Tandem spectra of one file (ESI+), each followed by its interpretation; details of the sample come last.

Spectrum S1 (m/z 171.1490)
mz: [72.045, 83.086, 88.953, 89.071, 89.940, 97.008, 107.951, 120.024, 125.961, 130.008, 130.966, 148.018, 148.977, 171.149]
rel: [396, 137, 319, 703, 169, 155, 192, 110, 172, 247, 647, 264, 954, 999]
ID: Ion formula probably C9H19N2O+. Much of the strong signal is not assigned to this ion. Elutes at 2.9 min.

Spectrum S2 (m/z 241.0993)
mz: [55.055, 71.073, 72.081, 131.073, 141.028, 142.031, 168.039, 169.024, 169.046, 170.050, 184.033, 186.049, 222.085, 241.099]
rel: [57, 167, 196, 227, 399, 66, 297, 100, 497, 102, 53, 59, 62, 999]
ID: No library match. No confident formula. Small ions: 72.081 C4H10N+, 55.055 C4H7+. Elutes at 2.9 min.

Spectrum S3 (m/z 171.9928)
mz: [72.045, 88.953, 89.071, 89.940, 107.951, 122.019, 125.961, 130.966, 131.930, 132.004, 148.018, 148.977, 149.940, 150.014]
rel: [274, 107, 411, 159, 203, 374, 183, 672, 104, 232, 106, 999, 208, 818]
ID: Reads as inorganic or metal-containing ion. Confidence 0.80. Elutes at 2.9 min.

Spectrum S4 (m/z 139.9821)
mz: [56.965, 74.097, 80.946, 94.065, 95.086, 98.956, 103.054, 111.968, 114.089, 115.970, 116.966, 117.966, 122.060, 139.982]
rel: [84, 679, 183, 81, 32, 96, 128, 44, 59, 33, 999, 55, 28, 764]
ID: Reads as inorganic or metal-containing ion. A better scan would help confirm this. Confidence 0.78. Elutes at 3.0 min.

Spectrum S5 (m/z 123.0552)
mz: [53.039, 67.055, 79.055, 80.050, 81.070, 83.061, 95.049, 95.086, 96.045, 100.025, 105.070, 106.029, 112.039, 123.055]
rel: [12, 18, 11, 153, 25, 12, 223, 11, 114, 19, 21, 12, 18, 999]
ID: Composition C6H7N2O+; not identified further. Confidence 1.00. Elutes at 3.0 min.
Assigned peaks: 53.039 C4H5+ loss of C2H2N2O | 67.055 C5H7+ loss of CN2O | 80.050 C5H6N+ loss of HNCO | 96.045 C5H6NO+ loss of HCN | 106.029 C6H4NO+ loss of NH3 | 123.055 precursor

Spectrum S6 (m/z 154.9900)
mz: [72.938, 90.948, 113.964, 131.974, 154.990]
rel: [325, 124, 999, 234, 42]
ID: Reads as inorganic or metal-containing ion. Confidence 0.80. Elutes at 3.0 min.

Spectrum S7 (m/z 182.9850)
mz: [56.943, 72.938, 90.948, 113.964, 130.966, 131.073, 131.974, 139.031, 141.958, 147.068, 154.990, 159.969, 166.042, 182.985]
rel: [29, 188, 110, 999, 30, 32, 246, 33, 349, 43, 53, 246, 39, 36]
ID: Reads as inorganic or metal-containing ion. Confidence 0.80. Elutes at 3.0 min.

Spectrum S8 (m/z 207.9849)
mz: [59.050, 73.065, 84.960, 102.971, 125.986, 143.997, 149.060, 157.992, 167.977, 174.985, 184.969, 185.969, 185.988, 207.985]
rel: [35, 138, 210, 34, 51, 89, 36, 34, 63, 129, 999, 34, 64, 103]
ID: Reads as inorganic or metal-containing ion. Confidence 0.80. Elutes at 3.1 min.

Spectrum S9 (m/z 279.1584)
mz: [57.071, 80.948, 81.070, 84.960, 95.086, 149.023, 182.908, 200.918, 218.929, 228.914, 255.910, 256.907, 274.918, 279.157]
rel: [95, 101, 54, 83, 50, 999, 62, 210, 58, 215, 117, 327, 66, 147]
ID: Likely formula C16H22O4 ([M+H]+, ion C16H23O4+). Class: Benzene and substituted derivatives. A better scan would help confirm this. Confidence 0.90. Elutes at 3.1 min.
Candidates for C16H22O4 [M+H]+, with the chance of each: 0.08 Dibutyl phthalate, CCCCOC(=O)c1ccccc1C(=O)OCCCC | 0.07 MEHP, CCCCC(CC)COC(=O)c1ccccc1C(=O)O | 0.03 Diisobutyl phthalate, CC(C)COC(=O)c1ccccc1C(=O)OCC(C)C | 0.03 Octyl hydrogen phthalate, CCCCCCCCOC(=O)c1ccccc1C(=O)O | 0.79 other
Assigned peaks: 57.071 C4H9+ | 81.070 C6H9+ loss of C10H14O4 | 95.086 C7H11+ loss of C9H12O4 | 149.023 C8H5O3+ loss of C8H18O | 279.157 precursor

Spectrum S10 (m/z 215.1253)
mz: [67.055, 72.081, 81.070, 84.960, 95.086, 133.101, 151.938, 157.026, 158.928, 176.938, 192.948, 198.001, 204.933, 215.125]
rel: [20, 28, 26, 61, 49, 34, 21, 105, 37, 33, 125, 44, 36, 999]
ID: Ion formula probably C9H20NaO4+. The call may need more than this one scan. Elutes at 3.1 min.

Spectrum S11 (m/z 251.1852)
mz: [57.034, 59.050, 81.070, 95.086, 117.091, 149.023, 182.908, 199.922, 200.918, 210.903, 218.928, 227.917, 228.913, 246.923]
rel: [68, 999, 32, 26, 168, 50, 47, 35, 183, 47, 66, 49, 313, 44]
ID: Tentatively Tetrapropylene glycol, CC(O)COC(C)COC(C)COC(C)CO (C12H26O5, [M+H]+). Confidence 0.53. Elutes at 3.2 min.
Candidates for C12H26O5 [M+H]+, with the chance of each: 0.53 Tetrapropylene glycol, CC(O)COC(C)COC(C)COC(C)CO | 0.05 CC(O)COC(C)COCC(C)OCC(C)O | 0.03 CC(O)COCC(C)OC(C)COCC(C)O | 0.39 other
Assigned peaks: 57.034 C3H5O+ loss of C9H22O4 | 59.050 C3H7O+ loss of C9H20O4 | 117.091 C6H13O2+ loss of C6H14O3

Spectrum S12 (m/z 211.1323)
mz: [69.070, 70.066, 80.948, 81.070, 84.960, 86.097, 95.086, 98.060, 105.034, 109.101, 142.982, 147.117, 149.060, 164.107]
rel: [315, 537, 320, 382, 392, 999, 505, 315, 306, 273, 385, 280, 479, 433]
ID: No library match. No confident formula. Neutral losses: CH2O2 + H2O to 147.117. Small ions: 147.117 C11H15+, 109.101 C8H13+, 95.086 C7H11+, 86.097 C5H12N+, 81.070 C6H9+, 69.070 C5H9+. Elutes at 3.2 min.

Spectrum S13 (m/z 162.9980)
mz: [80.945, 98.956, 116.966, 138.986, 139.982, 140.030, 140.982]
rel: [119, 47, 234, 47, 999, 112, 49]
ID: Reads as inorganic or metal-containing ion. Confidence 0.80. Elutes at 3.2 min.

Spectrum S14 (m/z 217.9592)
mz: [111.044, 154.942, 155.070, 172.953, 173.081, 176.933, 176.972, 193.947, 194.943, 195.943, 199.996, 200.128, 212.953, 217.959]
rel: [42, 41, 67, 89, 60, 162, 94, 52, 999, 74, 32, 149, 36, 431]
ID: Reads as inorganic or metal-containing ion. Confidence 0.80. Elutes at 3.2 min.

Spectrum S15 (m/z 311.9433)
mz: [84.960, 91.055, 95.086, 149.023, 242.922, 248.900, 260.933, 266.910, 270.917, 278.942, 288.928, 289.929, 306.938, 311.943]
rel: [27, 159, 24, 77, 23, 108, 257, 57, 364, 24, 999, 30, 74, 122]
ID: Reads as inorganic or metal-containing ion. Confidence 0.80. Elutes at 3.2 min.

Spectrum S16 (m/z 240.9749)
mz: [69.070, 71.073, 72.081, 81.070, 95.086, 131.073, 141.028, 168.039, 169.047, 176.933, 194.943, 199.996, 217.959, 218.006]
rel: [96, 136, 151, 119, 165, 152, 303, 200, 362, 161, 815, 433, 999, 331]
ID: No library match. No confident formula. Elutes at 3.2 min.

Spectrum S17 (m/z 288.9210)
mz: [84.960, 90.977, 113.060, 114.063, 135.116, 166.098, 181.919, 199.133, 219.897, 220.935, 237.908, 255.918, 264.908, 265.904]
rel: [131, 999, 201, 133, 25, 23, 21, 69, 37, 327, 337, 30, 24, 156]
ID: Reads as inorganic or metal-containing ion. Confidence 0.80. Elutes at 3.3 min.

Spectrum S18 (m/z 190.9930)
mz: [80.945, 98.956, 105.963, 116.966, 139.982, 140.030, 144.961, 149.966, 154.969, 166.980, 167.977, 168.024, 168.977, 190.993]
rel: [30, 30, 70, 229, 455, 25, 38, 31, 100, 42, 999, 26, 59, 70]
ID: Reads as inorganic or metal-containing ion. Confidence 0.80. Elutes at 3.3 min.

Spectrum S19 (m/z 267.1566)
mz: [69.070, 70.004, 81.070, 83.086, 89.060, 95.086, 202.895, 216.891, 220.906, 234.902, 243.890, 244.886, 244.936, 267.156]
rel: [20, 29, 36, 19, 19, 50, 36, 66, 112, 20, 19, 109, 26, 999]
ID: Ion formula probably C13H24NaO4+. The call may need more than this one scan. Elutes at 3.3 min.

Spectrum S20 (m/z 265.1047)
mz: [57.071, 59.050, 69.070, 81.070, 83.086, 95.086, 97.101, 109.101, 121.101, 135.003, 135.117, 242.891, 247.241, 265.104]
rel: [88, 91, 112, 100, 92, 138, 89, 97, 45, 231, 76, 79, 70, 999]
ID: Ion formula probably C12H18NaO5+. Another ion of the same compound would help confirm this. Confidence 0.85. Elutes at 3.3 min.
Assigned peaks: 57.071 C4H9+ | 59.050 C3H7O+ | 69.070 C5H9+ loss of C7H9NaO5 | 81.070 C6H9+ loss of C6H9NaO5 | 83.086 C6H11+ loss of C6H7NaO5 | 95.086 C7H11+ loss of C5H7NaO5 | 97.101 C7H13+ loss of C5H5NaO5 | 109.101 C8H13+ loss of C4H5NaO5 | 121.101 C9H13+ loss of C3H5NaO5 | 135.117 C10H15+ loss of C2H3NaO5 | 265.104 precursor

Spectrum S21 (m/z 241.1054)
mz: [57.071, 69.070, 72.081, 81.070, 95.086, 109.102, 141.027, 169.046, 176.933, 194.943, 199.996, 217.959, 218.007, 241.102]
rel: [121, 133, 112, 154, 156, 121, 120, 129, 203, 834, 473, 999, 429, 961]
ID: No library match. No confident formula. Small ions: 109.102 C8H13+, 95.086 C7H11+, 81.070 C6H9+, 72.081 C4H10N+, 69.070 C5H9+, 57.071 C4H9+. Elutes at 3.3 min.

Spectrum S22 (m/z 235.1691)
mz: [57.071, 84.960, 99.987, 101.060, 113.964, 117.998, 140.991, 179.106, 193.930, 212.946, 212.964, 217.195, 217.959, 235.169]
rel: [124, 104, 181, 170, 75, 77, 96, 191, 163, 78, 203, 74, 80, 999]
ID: Likely formula C15H22O2 ([M+H]+, ion C15H23O2+). Elutes at 3.3 min.

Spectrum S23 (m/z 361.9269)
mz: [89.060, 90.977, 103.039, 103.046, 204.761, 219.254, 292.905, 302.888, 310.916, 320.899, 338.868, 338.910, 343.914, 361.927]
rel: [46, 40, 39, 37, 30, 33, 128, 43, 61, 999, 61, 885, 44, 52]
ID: Reads as inorganic or metal-containing ion. Confidence 0.80. Elutes at 3.3 min.

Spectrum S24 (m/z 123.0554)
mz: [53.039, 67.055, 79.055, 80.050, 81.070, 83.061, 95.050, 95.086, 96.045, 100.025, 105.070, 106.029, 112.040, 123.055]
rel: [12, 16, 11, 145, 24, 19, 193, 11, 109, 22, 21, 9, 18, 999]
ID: Composition C6H7N2O+; not identified further. Elutes at 3.3 min.

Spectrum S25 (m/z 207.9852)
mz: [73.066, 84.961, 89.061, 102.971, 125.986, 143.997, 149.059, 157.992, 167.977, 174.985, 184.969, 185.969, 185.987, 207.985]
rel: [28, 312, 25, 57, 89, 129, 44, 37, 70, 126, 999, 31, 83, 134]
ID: Reads as inorganic or metal-containing ion. Confidence 0.80. Elutes at 3.4 min.

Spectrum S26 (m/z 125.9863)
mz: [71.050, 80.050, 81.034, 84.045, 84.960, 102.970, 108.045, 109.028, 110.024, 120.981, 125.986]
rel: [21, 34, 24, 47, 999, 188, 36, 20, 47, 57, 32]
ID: Probably not a sample metabolite as such: calcium adduct ion, CaC3H4NO2+. Confidence 0.65. Elutes at 3.4 min.

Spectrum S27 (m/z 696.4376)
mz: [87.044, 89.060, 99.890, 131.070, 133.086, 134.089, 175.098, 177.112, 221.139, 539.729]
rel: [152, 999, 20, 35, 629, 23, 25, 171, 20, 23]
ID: [M+NH4]+ of C30H62O16, probably HO-PEG15-OH, OCCOCCOCCOCCOCCOCCOCCOCCOCCOCCOCCOCCOCCOCCOCCO. Confidence 0.89. Elutes at 3.5 min.
Candidates for C30H62O16 [M+NH4]+, with the chance of each: 0.89 HO-PEG15-OH, OCCOCCOCCOCCOCCOCCOCCOCCOCCOCCOCCOCCOCCOCCOCCO | 0.11 other
Assigned peaks: 87.044 C4H7O2+ | 89.060 C4H9O2+ from *CCOCCO | 133.086 C6H13O3+ from *CCOCCOCCO | 177.112 C8H17O4+ from *CCOCCOCCOCCO

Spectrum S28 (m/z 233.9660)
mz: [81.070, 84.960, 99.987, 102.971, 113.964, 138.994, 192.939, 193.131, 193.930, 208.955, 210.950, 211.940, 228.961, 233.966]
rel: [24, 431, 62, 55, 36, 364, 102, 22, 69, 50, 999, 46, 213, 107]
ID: Reads as inorganic or metal-containing ion. Confidence 0.80. Elutes at 3.5 min.

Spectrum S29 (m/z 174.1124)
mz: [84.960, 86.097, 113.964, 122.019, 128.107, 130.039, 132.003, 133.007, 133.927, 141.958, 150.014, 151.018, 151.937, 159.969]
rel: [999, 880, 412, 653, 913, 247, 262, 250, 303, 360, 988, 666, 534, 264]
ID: Likely formula C8H15NO3 ([M+H]+, ion C8H16NO3+). Much of the strong signal is not assigned to this ion. Elutes at 3.5 min.

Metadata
MS platform: Q Exactive
Run type: standard
Method: C18 positive ESI Q Exactive Plus
Project: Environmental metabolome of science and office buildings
